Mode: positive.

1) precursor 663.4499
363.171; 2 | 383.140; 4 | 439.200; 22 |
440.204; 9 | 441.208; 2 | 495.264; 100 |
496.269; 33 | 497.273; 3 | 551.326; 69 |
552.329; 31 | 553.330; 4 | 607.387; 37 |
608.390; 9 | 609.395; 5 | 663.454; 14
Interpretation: Ion formula C42H64O4P+; adduct and structure open. This scan alone may not settle the call. Retention 13.0 min.

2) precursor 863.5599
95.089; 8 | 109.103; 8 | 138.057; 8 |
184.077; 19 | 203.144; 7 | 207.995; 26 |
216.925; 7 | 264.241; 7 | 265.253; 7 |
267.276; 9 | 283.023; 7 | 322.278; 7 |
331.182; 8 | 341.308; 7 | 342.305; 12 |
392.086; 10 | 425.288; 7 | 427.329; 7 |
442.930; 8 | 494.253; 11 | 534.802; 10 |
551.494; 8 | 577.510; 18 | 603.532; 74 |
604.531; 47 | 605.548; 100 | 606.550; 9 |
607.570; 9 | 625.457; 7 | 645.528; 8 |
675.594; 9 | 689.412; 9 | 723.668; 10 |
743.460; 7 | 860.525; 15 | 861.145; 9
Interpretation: Tentatively the lipid PI 36:2 (C45H83O13P, [M+H]+). This scan alone may not settle the call. Confidence 0.69. Retention 13.3 min.
Assigned peaks: 675.594 C43H79O5+ loss of C2H5O8P | 607.570 C39H75O4+ | 577.510 C33H69O7+ | 425.288 C31H37O+ | 341.308 C21H41O3+ | 283.023 C8H12O9P+ | 265.253 C18H33O+ | 203.144 C14H19O+ | 109.103 C8H13+

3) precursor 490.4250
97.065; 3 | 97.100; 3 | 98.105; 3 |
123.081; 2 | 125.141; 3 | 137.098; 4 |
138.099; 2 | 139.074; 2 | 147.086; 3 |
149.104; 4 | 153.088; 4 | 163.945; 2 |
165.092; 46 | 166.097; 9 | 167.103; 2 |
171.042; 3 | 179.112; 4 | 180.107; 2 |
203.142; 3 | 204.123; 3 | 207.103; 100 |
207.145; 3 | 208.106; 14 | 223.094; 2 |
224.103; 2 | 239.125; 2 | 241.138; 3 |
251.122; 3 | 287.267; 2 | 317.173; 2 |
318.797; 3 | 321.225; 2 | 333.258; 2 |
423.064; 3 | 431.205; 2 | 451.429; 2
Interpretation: [M+NH4]+ of C31H52O3: alpha-TOCHOPHERYL ACETATE, CC(=O)Oc1c(C)c(C)c2c(c1C)CCC(C)(CCCC(C)CCCC(C)CCCC(C)C)O2, or an isomer much like it. Likely class: Prenol lipids. This scan alone may not settle the call. Confidence 0.92. Retention 12.3 min.
Chance of each structure for C31H52O3 [M+NH4]+: alpha-TOCHOPHERYL ACETATE, CC(=O)Oc1c(C)c(C)c2c(c1C)CCC(C)(CCCC(C)CCCC(C)CCCC(C)C)O2 25% | CC(=O)Oc1c(C)c(C)c2c(c1C)CCC(C)(CCCCC(C)CCCC(C)CCC(C)C)O2 10% | CCCCCCCCCCCCCCCCC1(C)CCc2c(C)c(OC(C)=O)c(C)c(C)c2O1 10% | CCC(CCCC(C)CCCC(C)C)CCC1(C)CCc2c(C)c(OC(C)=O)c(C)c(C)c2O1 6% | CCC(C)CCCC(C)CCCC(C)CCC1(C)CCc2c(C)c(OC(C)=O)c(C)c(C)c2O1 5% | other 44%
Assigned peaks: 207.103 C12H15O3+ | 165.092 C10H13O2+

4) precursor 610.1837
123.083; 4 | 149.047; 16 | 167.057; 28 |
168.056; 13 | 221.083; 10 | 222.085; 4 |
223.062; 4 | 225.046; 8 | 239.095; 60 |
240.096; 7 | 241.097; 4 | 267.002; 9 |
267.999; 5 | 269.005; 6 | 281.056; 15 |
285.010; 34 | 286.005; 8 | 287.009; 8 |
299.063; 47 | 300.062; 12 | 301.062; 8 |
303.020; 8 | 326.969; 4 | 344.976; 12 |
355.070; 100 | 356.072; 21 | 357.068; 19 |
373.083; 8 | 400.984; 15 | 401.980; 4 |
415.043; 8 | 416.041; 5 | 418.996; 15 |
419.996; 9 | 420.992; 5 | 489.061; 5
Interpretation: Likely siloxane background ion. Confidence 0.95. Retention 12.6 min.

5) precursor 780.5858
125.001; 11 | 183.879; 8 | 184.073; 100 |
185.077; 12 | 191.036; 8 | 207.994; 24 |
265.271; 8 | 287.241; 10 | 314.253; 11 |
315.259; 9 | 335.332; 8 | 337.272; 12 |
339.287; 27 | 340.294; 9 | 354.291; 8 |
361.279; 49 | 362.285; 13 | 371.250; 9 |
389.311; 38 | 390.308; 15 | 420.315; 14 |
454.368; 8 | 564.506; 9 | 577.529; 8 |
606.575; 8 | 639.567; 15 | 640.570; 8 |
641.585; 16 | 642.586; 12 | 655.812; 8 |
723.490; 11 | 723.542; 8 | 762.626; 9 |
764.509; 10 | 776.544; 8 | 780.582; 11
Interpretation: Best ion formula, uncertain: C45H83NO7P+. Confidence 0.58. Retention 13.3 min.
Assigned peaks: 642.586 C42H76NO3+ loss of C3H7O4P | 640.570 C42H74NO3+ loss of C3H9O4P | 420.315 C25H42NO4+ | 389.311 C28H39N+• | 361.279 C26H35N+• | 335.332 C23H43O+ | 207.994 C9H5O4P+• | 191.036 C10H7O4+ | 184.073 C5H15NO4P+ | 125.001 C2H6O4P+

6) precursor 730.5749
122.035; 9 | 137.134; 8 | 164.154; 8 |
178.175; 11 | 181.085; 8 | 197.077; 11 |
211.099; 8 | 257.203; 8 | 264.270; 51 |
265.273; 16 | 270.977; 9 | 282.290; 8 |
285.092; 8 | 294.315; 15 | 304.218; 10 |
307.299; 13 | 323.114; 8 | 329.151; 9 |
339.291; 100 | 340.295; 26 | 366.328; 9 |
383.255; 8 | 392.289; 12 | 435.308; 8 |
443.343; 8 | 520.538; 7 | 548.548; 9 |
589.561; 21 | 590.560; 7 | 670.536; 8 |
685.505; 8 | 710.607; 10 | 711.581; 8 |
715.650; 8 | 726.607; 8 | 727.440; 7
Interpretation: Likely the lipid PE O-36:2 (C41H80NO7P, [M+H]+). Confidence 0.74. Retention 12.1 min.
Assigned peaks: 589.561 C39H73O3+ loss of C2H8NO4P | 383.255 C18H40O6P+ | 339.291 C21H39O3+ | 307.299 C21H39O+ | 264.270 C18H34N+ | 137.134 C10H17+

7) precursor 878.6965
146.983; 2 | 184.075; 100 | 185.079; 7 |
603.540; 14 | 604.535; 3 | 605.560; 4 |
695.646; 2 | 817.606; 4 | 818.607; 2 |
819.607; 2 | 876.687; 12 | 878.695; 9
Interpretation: Likely formula C52H96NO7P ([M+H]+, ion C52H97NO7P+). This scan alone may not settle the call. Confidence 0.83. Retention 13.2 min.
Assigned peaks: 878.695 precursor | 603.540 C39H71O4+ | 184.075 C5H15NO4P+

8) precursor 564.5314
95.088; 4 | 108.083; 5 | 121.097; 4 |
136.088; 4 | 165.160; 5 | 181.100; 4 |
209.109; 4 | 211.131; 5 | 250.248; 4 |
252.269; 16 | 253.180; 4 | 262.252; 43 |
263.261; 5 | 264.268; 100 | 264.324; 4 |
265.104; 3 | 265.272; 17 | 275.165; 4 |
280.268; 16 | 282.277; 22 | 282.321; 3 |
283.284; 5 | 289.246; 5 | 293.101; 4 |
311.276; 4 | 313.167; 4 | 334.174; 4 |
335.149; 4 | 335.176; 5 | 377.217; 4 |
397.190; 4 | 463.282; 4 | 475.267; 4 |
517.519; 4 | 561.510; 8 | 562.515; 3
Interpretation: Best ion formula, uncertain: C36H70NO3+. Retention 12.6 min.

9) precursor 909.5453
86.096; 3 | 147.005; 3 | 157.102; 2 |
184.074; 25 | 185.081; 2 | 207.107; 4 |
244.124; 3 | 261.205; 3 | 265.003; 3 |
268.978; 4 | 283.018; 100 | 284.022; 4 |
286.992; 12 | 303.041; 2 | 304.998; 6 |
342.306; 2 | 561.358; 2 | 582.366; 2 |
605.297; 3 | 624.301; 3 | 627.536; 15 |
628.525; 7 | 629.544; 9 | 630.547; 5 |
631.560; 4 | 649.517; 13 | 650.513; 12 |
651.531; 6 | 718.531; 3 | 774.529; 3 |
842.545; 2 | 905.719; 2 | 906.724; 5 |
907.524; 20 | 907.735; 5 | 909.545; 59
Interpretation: Likely formula C47H83O13P ([M+Na]+, ion C47H83NaO13P+). Likely class: Glycerophospholipids. Confidence 0.86. Retention 13.2 min.
Assigned peaks: 909.545 precursor | 184.074 C9H12O4+•

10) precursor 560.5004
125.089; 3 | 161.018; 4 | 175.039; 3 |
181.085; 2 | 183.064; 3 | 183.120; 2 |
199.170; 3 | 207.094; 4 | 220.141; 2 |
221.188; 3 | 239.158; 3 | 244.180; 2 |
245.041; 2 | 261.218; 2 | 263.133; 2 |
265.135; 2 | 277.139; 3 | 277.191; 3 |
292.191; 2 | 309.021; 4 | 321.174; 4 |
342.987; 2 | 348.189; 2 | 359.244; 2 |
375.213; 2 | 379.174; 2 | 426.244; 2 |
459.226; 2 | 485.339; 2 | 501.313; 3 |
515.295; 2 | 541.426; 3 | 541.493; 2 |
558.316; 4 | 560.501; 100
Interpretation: Ion formula C34H67NNaO3+; adduct and structure open. This ion alone may not settle the call. Retention 12.5 min.

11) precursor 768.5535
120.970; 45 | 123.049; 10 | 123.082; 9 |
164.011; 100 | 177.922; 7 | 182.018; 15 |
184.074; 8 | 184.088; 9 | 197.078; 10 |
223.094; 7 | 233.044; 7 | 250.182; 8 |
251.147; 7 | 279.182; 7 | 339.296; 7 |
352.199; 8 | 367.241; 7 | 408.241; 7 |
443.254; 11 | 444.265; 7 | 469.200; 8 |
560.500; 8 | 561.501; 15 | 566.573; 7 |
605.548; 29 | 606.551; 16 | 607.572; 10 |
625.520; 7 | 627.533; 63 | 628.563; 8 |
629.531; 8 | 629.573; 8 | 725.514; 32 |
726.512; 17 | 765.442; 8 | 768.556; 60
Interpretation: Best ion formula, uncertain: C43H79NO8P+. Likely class: Glycerophospholipids. This scan alone may not settle the call. Confidence 0.85. Retention 12.5 min.
Assigned peaks: 768.556 precursor | 726.512 C40H73NO8P+ loss of C3H6 | 725.514 C41H74O8P+ loss of C2H5N | 629.531 C37H74O5P+ loss of C6H5NO3 | 606.551 C38H72NO4+ loss of C5H7O4P | 561.501 C33H70O4P+ | 367.241 C21H36O3P+ | 250.182 C15H24NO2+ | 184.074 C5H15NO4P+ | 164.011 C4H7NO4P+

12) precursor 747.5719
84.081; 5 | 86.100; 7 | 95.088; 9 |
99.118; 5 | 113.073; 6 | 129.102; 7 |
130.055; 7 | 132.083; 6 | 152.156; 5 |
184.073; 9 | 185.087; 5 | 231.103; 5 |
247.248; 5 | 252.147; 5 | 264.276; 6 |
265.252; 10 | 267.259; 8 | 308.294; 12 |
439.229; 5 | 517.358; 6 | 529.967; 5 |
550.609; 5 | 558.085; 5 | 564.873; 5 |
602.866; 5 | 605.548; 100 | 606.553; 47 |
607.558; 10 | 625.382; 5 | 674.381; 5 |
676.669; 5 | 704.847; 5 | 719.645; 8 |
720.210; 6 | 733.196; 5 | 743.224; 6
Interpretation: Ion formula C41H81NO8P+; adduct and structure open. Likely class: Glycerophospholipids. What was isolated is the M+1 isotope of that ion. Confidence 0.91. Retention 13.5 min.

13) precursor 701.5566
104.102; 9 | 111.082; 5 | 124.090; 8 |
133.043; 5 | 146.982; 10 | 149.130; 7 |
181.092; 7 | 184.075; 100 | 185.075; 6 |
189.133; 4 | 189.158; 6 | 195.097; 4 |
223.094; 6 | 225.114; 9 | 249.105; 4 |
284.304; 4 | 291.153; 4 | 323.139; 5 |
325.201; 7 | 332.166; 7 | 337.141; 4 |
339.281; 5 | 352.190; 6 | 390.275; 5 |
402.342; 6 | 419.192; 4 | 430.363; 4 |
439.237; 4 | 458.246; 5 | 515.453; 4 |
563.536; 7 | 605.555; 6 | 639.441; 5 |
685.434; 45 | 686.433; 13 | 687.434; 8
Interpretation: Likely the lipid SM 34:2;O2 (C39H77N2O6P, [M+H]+). Confidence 0.79. Retention 13.1 min.
Assigned peaks: 352.190 C15H31NO6P+ | 184.075 C5H15NO4P+ | 149.130 C6H17N2O2+ | 111.082 C7H11O+

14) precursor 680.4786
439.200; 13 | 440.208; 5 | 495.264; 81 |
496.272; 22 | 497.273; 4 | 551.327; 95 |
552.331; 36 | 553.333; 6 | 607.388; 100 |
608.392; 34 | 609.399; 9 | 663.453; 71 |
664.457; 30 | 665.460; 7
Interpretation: Best ion formula, uncertain: C42H67NO4P+. This scan alone may not settle the call. Retention 12.9 min.

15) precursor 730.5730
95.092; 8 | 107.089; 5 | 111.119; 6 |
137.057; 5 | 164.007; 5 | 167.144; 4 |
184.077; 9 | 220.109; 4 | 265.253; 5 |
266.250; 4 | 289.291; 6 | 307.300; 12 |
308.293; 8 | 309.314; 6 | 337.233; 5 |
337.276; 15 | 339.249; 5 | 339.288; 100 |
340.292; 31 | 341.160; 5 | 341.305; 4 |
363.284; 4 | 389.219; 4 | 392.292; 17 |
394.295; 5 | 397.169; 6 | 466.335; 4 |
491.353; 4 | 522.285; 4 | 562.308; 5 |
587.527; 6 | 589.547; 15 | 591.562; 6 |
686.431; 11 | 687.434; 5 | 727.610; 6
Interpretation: Ion formula C41H81NO7P+; adduct and structure open. Retention 13.1 min.

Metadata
Sample origin: Homo sapiens
Instrument: maXis
Run details: method: Bruker maXis Impact II, C18 reversed-phase LC-MS/MS; clinical group: cystic fibrosis; extract: ethyl acetate and methanol; material: sputum
Data set: Longitudinal CF Sputum Samples
Accession: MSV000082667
